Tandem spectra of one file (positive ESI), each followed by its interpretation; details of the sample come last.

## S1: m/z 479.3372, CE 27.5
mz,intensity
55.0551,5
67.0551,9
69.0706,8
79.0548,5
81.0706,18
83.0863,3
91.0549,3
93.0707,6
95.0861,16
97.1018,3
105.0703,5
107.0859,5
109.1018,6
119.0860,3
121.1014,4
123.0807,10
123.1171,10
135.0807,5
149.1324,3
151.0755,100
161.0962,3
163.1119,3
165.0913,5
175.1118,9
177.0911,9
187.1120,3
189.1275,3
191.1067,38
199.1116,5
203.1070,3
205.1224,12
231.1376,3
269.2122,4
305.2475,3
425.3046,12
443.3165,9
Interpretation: Likely formula C28H46O6 ([M+H]+, ion C28H47O6+). Class: Prenol lipids.
Peak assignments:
  55.0551 C4H7+
  67.0551 C5H7+
  69.0706 C5H9+
  79.0548 C6H7+
  81.0706 C6H9+
  93.0707 C7H9+
  95.0861 C7H11+
  105.0703 C8H9+
  107.0859 C8H11+
  109.1018 C8H13+
  121.1014 C9H13+
  123.0807 C8H11O+
  123.1171 C9H15+
  135.0807 C9H11O+
  151.0755 C9H11O2+
  165.0913 C10H13O2+
  175.1118 C12H15O+
  177.0911 C11H13O2+
  191.1067 C12H15O2+
  199.1116 C14H15O+
  205.1224 C13H17O2+
  443.3165 C28H43O4+ (2 H2O lost)

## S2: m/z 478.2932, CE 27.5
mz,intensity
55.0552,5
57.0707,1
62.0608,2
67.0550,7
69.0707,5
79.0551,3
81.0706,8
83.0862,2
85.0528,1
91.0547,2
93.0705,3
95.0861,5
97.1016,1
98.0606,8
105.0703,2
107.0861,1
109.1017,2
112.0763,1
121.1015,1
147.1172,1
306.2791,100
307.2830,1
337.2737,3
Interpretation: [M+H]+ of C23H44NO7P; probably GP-NAE 18:2, CCCCCC=CCC=CCCCCCCCC(=O)NCCOP(=O)(O)OCC(O)CO or a near isomer. Class: Glycerophospholipids.
Candidates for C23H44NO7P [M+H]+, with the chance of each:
  GP-NAE 18:2, CCCCCC=CCC=CCCCCCCCC(=O)NCCOP(=O)(O)OCC(O)CO 0.74
  none of these 0.26
Peak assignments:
  55.0552 C4H7+
  67.0550 C5H7+
  69.0707 C5H9+
  81.0706 C6H9+
  95.0861 C7H11+
  98.0606 C5H8NO+
  306.2791 C20H36NO+

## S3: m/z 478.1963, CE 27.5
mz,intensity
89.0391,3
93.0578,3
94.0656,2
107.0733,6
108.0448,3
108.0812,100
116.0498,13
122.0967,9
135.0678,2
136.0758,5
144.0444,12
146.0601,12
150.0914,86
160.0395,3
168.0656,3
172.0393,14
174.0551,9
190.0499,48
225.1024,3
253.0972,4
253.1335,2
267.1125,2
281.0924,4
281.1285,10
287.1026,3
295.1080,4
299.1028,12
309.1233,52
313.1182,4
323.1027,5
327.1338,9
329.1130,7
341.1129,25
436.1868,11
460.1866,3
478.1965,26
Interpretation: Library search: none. Formula candidates: C22H34NNaO7P+, score 0.12. Mass differences fit C2H2O to 436.1868. Small ions: 150.0914 C9H12NO+, 146.0601 C9H8NO+, 144.0444 C9H6NO+, 122.0967 C8H12N+, 116.0498 C8H6N+, 108.0812 C7H10N+.

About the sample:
Organism listed for the study: Sedum alfredii
Instrument: Q Exactive
Dataset: Reference metabolome of Sedum alfredii, several tissues, redundant spectra removed
